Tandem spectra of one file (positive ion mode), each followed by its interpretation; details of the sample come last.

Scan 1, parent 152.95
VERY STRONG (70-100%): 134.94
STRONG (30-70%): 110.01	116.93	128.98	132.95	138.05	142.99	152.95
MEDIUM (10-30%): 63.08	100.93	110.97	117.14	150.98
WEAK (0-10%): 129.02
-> Likely inorganic or metal-containing ion. Retention time: 2966 s.

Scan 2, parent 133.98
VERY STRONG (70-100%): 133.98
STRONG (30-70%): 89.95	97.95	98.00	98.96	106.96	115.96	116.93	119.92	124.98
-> Likely inorganic or metal-containing ion. Retention time: 2967 s.

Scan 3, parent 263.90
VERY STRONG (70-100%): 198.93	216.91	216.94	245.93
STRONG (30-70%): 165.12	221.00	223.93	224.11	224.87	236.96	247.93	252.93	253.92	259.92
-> Likely inorganic or metal-containing ion. Retention time: 2969 s.

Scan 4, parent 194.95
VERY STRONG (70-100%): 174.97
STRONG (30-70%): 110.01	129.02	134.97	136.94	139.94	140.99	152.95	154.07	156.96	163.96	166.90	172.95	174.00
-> Likely inorganic or metal-containing ion. Retention time: 2971 s.

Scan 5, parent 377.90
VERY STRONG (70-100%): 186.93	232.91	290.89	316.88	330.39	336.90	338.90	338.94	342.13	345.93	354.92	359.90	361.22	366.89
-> Likely inorganic or metal-containing ion. Retention time: 2972 s.

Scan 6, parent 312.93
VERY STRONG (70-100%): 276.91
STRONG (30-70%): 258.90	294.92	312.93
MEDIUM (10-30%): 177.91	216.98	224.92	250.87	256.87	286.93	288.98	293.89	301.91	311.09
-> Likely inorganic or metal-containing ion. Retention time: 2972 s.

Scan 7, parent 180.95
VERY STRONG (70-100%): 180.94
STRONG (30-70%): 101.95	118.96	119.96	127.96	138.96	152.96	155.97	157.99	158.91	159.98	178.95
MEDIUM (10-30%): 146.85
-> Likely inorganic or metal-containing ion. Retention time: 2974 s.

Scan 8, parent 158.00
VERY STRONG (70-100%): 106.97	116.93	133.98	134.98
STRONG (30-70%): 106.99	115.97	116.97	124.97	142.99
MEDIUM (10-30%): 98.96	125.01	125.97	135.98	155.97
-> Likely inorganic or metal-containing ion. Retention time: 2974 s.

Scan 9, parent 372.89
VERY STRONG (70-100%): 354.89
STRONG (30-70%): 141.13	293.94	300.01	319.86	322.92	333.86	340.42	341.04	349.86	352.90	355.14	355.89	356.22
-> Likely inorganic or metal-containing ion. Retention time: 2980 s.

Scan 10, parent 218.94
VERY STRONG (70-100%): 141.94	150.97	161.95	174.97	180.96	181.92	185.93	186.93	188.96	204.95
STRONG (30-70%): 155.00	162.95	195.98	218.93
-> Likely inorganic or metal-containing ion. Retention time: 2995 s.

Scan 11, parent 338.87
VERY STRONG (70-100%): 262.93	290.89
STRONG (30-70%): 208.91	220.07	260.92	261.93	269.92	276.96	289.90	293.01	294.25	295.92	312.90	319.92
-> Likely inorganic or metal-containing ion. Retention time: 2996 s.

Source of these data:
Sample origin: Mus musculus
Acquired on: maXis
Material: cecum
Data set: Autism MIA mouse model 20140808
